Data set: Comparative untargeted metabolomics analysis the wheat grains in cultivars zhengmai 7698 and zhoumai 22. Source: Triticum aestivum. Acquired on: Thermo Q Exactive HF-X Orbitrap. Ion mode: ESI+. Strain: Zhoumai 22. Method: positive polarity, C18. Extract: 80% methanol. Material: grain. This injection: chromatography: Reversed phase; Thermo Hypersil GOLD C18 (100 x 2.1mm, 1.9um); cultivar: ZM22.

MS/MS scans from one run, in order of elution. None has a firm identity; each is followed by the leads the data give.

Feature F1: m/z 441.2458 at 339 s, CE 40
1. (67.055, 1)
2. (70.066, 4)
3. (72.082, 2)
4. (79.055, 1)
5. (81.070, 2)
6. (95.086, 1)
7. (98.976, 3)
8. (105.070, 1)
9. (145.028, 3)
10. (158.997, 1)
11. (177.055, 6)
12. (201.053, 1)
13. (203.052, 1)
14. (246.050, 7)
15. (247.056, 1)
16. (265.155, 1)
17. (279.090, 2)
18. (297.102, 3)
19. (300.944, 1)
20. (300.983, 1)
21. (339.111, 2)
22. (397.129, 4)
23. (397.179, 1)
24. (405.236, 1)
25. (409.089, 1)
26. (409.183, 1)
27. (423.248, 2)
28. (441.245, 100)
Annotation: Small ions: 105.070 C8H9+, 95.086 C7H11+, 81.070 C6H9+, 79.055 C6H7+, 72.082 C4H10N+, 70.066 C4H8N+, 67.055 C5H7+. The spectrum may be mixed.

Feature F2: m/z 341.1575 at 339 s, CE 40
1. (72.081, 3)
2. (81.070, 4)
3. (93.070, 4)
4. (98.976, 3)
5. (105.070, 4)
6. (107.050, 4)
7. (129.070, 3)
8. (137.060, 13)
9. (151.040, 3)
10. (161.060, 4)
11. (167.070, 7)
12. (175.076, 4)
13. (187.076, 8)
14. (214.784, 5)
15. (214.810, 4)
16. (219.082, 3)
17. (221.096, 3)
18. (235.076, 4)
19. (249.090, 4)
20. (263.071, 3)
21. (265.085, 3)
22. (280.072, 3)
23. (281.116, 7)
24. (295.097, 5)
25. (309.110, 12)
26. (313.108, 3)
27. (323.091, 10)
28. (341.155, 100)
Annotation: Small ions: 129.070 C10H9+, 107.050 C7H7O+, 105.070 C8H9+, 93.070 C7H9+, 81.070 C6H9+, 72.081 C4H10N+. The spectrum may be mixed.

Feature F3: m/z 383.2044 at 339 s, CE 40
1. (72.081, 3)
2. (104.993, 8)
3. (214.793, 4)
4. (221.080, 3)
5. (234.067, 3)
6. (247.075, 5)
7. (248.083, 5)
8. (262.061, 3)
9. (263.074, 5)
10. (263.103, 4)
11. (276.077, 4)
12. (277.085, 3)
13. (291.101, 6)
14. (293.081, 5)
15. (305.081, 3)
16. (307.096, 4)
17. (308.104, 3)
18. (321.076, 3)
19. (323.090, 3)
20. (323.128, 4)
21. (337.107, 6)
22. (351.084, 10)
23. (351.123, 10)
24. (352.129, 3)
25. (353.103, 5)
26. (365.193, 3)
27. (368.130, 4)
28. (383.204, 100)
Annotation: Best ion formula, uncertain: C18H32NaO7+. Another ion of the same compound would help confirm this. The spectrum may be mixed.

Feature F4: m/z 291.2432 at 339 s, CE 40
1. (67.055, 1)
2. (81.070, 2) [C6H9+]
3. (91.055, 2)
4. (93.070, 1)
5. (95.050, 1)
6. (95.086, 1)
7. (101.060, 1)
8. (105.070, 2)
9. (107.085, 1)
10. (119.085, 2)
11. (120.081, 6) [C8H10N+]
12. (121.088, 2)
13. (131.085, 1)
14. (135.080, 1)
15. (144.081, 1)
16. (145.101, 1)
17. (147.044, 2)
18. (149.096, 1)
19. (163.135, 5)
20. (176.143, 4) [C12H18N+]
21. (246.221, 9)
22. (248.083, 2)
23. (259.058, 1)
24. (273.186, 1)
25. (274.189, 1)
26. (274.216, 51) [C18H28NO+]
27. (275.220, 4)
28. (291.243, 100) [C18H31N2O+ precursor]
Annotation: Likely formula C18H30N2O ([M+H]+, ion C18H31N2O+). (p = 0.72) The spectrum may be mixed.

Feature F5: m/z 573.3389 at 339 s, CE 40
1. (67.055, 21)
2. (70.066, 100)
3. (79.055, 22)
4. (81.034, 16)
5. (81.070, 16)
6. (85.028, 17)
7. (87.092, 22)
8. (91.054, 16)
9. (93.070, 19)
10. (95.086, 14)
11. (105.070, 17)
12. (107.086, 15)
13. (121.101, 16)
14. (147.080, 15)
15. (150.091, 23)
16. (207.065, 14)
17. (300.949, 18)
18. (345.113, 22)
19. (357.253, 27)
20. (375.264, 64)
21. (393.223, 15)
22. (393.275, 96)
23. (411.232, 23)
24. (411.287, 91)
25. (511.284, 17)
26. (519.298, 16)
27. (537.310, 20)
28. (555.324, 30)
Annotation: Formula candidates: C29H45N6O6+ (83% of fragment height). Mass differences fit C6H10O5 to 411.287. Small ions: 121.101 C9H13+, 107.086 C8H11+, 105.070 C8H9+, 95.086 C7H11+, 93.070 C7H9+, 91.054 C7H7+, 87.092 C4H11N2+, 85.028 C4H5O2+, 81.070 C6H9+, 81.034 C5H5O+, 79.055 C6H7+, 70.066 C4H8N+, 67.055 C5H7+. The spectrum may be mixed.

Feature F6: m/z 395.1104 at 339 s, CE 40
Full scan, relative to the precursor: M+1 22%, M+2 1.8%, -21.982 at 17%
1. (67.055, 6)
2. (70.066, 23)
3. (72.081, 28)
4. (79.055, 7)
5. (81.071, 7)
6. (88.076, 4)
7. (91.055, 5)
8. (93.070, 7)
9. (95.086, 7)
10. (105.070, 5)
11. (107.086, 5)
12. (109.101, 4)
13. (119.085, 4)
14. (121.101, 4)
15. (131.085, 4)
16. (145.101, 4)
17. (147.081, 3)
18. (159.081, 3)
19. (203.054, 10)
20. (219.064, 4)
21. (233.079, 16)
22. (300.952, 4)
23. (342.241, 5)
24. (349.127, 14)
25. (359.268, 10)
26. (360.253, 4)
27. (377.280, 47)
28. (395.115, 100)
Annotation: Small ions: 145.101 C11H13+, 131.085 C10H11+, 121.101 C9H13+, 119.085 C9H11+, 109.101 C8H13+, 107.086 C8H11+, 105.070 C8H9+, 95.086 C7H11+, 93.070 C7H9+, 91.055 C7H7+, 88.076 C4H10NO+, 81.071 C6H9+, 79.055 C6H7+, 72.081 C4H10N+, 70.066 C4H8N+, 67.055 C5H7+.

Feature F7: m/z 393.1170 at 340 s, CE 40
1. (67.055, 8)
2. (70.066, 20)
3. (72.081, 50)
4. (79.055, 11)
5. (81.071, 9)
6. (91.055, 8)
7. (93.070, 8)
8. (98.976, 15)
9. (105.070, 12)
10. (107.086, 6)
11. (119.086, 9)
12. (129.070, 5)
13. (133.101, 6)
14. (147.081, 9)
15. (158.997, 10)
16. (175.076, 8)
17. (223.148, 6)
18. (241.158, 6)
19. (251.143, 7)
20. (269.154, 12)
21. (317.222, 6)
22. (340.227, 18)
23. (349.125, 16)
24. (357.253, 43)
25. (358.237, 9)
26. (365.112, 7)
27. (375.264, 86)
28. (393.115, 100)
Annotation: Small ions: 133.101 C10H13+, 129.070 C10H9+, 119.086 C9H11+, 107.086 C8H11+, 105.070 C8H9+, 93.070 C7H9+, 91.055 C7H7+, 81.071 C6H9+, 79.055 C6H7+, 72.081 C4H10N+, 70.066 C4H8N+, 67.055 C5H7+. The spectrum may be mixed.

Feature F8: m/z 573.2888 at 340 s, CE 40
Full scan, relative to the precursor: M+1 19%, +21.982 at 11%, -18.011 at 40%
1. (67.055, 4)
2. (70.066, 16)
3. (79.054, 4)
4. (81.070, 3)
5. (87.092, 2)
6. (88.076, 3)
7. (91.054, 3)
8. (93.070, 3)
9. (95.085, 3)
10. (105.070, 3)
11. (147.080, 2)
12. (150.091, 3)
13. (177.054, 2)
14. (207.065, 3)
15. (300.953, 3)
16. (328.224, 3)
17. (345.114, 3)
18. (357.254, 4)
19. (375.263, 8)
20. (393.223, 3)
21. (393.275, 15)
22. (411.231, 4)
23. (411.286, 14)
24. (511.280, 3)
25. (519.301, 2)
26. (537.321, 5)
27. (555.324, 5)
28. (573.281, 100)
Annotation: Formula candidates: C22H46N4O11P+ (86% of fragment height). Small ions: 105.070 C8H9+, 95.085 C7H11+, 93.070 C7H9+, 91.054 C7H7+, 88.076 C4H10NO+, 87.092 C4H11N2+, 81.070 C6H9+, 79.054 C6H7+, 70.066 C4H8N+, 67.055 C5H7+.

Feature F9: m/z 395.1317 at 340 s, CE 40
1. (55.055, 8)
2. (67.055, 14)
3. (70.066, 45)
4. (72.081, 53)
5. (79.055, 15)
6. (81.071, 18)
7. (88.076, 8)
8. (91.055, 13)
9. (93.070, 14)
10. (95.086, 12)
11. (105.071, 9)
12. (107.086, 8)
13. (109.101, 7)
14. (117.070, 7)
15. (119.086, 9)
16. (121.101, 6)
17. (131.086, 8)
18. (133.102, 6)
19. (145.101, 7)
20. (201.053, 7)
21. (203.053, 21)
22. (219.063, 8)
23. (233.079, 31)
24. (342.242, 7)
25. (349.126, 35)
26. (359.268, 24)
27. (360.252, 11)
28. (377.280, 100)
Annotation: Mass differences fit CH2O2 to 349.126, C6H10O5 to 233.079. Small ions: 145.101 C11H13+, 133.102 C10H13+, 131.086 C10H11+, 121.101 C9H13+, 119.086 C9H11+, 117.070 C9H9+, 109.101 C8H13+, 107.086 C8H11+, 105.071 C8H9+, 95.086 C7H11+, 93.070 C7H9+, 91.055 C7H7+, 88.076 C4H10NO+, 81.071 C6H9+, 79.055 C6H7+, 72.081 C4H10N+, 70.066 C4H8N+, 67.055 C5H7+, 55.055 C4H7+. The spectrum may be mixed.

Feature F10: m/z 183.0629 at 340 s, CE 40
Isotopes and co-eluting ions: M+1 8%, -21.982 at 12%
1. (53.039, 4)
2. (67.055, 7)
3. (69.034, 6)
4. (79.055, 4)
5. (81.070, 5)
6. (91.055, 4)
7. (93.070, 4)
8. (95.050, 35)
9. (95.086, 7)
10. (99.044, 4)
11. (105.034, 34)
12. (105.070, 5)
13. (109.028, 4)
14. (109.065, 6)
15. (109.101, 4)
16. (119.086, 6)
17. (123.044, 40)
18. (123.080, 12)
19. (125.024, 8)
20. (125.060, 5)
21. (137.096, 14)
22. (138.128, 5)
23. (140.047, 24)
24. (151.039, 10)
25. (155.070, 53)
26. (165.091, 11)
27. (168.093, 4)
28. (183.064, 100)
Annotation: Small ions: 125.024 C6H5O3+, 99.044 C5H7O2+, 81.070 C6H9+, 69.034 C4H5O+, 67.055 C5H7+, 53.039 C4H5+.

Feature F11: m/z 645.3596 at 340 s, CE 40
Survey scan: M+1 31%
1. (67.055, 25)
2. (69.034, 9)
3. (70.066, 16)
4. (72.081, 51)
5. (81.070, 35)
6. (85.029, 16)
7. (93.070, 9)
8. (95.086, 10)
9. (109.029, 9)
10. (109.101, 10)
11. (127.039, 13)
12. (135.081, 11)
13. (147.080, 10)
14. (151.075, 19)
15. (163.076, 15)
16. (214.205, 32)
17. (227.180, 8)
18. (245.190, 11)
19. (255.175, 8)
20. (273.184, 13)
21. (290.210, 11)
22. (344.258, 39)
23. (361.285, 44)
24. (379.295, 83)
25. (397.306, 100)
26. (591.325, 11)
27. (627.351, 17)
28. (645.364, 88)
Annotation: Formula candidates: C31H53N2O12+ (96% of fragment height). Mass differences fit H2O to 627.351. Small ions: 135.081 C9H11O+, 109.101 C8H13+, 109.029 C6H5O2+, 95.086 C7H11+, 93.070 C7H9+, 85.029 C4H5O2+, 81.070 C6H9+, 72.081 C4H10N+, 70.066 C4H8N+, 69.034 C4H5O+, 67.055 C5H7+.

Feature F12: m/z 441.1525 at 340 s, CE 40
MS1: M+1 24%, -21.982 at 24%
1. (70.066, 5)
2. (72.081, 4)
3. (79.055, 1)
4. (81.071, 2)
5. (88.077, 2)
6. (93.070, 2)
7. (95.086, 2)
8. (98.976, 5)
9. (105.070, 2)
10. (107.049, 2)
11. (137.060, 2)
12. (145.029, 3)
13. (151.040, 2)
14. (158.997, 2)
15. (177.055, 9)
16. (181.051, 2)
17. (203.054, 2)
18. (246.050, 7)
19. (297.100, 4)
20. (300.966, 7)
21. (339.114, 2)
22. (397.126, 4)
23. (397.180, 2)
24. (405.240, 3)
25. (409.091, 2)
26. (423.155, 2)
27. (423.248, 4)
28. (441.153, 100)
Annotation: Small ions: 107.049 C7H7O+, 105.070 C8H9+, 95.086 C7H11+, 93.070 C7H9+, 88.077 C4H10NO+, 81.071 C6H9+, 79.055 C6H7+, 72.081 C4H10N+, 70.066 C4H8N+.

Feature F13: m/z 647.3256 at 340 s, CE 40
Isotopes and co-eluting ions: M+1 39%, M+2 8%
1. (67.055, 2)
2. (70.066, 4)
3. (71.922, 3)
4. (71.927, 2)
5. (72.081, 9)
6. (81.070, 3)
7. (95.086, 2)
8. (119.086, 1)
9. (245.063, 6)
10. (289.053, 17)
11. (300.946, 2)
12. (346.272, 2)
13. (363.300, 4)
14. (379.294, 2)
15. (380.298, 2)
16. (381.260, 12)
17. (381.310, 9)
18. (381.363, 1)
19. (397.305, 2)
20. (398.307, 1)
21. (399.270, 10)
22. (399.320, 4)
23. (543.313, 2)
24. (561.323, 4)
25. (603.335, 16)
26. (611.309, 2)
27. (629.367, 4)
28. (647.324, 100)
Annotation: Small ions: 119.086 C9H11+, 95.086 C7H11+, 81.070 C6H9+, 72.081 C4H10N+, 70.066 C4H8N+, 67.055 C5H7+.

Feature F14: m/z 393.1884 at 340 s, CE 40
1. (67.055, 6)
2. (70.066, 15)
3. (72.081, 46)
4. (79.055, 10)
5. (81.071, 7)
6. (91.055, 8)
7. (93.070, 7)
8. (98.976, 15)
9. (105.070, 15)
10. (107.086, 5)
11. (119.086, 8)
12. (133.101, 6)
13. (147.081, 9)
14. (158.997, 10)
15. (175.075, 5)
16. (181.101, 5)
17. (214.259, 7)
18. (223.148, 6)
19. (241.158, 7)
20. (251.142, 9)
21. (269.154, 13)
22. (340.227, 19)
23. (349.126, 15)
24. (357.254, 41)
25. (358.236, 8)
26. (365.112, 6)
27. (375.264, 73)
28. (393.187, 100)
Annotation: Small ions: 133.101 C10H13+, 119.086 C9H11+, 107.086 C8H11+, 105.070 C8H9+, 93.070 C7H9+, 91.055 C7H7+, 81.071 C6H9+, 79.055 C6H7+, 72.081 C4H10N+, 70.066 C4H8N+, 67.055 C5H7+. The spectrum may be mixed.

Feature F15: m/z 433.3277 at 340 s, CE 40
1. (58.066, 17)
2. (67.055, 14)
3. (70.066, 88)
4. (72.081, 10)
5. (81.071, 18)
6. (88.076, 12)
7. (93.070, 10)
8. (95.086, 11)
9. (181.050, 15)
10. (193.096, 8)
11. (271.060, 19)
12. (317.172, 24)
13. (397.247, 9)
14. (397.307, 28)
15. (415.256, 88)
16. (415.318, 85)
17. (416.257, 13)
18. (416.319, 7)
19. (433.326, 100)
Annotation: Mass differences fit H2O to 415.318, 2 H2O to 397.307. Small ions: 95.086 C7H11+, 93.070 C7H9+, 88.076 C4H10NO+, 81.071 C6H9+, 72.081 C4H10N+, 70.066 C4H8N+, 67.055 C5H7+, 58.066 C3H8N+. The spectrum may be mixed.

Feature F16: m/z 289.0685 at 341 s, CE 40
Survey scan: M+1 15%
1. (55.055, 6) [C4H7+]
2. (67.055, 7) [C5H7+]
3. (69.071, 6) [C5H9+]
4. (79.055, 5) [C6H7+]
5. (81.070, 12) [C6H9+]
6. (90.977, 7)
7. (93.070, 9) [C7H9+]
8. (95.086, 8) [C7H11+]
9. (98.975, 8)
10. (105.070, 6) [C8H9+]
11. (107.086, 6) [C8H11+]
12. (109.101, 5)
13. (113.021, 16) [C3H6NaO3+]
14. (119.086, 6) [C9H11+]
15. (127.039, 6) [C6H7O3+]
16. (133.102, 5) [C10H13+]
17. (145.028, 5) [C9H5O2+]
18. (171.139, 5)
19. (177.055, 10) [C10H9O3+]
20. (199.037, 7) [C10H8NaO3+]
21. (220.936, 5)
22. (229.076, 6)
23. (245.122, 6)
24. (257.066, 6)
25. (259.137, 5)
26. (272.203, 7)
27. (275.080, 5)
28. (289.068, 100) [C13H14NaO6+ precursor]
Annotation: Likely formula C13H14O6 ([M+Na]+, ion C13H14NaO6+). (p = 0.80)

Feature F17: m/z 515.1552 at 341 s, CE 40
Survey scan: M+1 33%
1. (89.039, 3)
2. (109.028, 4) [C6H5O2+]
3. (117.034, 12) [C8H5O+]
4. (127.039, 4)
5. (145.028, 42) [C9H5O2+]
6. (149.060, 6) [C9H9O2+]
7. (177.055, 100) [C10H9O3+]
8. (178.059, 2)
9. (300.966, 3)
10. (303.086, 13) [C16H15O6+]
Annotation: Likely formula C26H26O11 ([M+H]+, ion C26H27O11+). (p = 0.71).
Structure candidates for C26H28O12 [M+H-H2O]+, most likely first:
  COc1cc(C=CC(=O)OC2C(O)C(O)C(O)C(OC(=O)C=Cc3ccc(O)c(OC)c3)C2O)ccc1O 0.09
  COc1cc(C=CC(=O)OC2C(O)C(O)C(OC(=O)C=Cc3ccc(O)c(OC)c3)C(O)C2O)ccc1O 0.06
  not listed 0.85

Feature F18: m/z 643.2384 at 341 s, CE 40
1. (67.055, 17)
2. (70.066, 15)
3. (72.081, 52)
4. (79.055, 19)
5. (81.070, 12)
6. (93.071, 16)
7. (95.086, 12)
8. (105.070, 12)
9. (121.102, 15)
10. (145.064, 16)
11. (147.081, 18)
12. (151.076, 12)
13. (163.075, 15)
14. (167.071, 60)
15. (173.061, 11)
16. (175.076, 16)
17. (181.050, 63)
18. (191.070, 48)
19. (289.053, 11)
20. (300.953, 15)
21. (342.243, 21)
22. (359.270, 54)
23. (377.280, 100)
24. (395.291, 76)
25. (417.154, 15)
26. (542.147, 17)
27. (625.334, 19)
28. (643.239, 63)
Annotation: Small ions: 121.102 C9H13+, 105.070 C8H9+, 95.086 C7H11+, 93.071 C7H9+, 81.070 C6H9+, 79.055 C6H7+, 72.081 C4H10N+, 70.066 C4H8N+, 67.055 C5H7+. The spectrum may be mixed.

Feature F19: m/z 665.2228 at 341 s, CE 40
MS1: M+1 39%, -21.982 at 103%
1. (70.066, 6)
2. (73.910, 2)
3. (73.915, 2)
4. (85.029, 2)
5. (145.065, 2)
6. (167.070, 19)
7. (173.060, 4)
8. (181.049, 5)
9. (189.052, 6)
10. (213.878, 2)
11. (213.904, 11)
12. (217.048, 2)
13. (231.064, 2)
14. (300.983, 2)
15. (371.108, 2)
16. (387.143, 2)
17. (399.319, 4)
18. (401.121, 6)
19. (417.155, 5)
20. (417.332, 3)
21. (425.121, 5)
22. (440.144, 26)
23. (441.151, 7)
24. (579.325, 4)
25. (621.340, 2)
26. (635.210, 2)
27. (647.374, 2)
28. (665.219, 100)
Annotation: Small ions: 85.029 C4H5O2+, 70.066 C4H8N+.
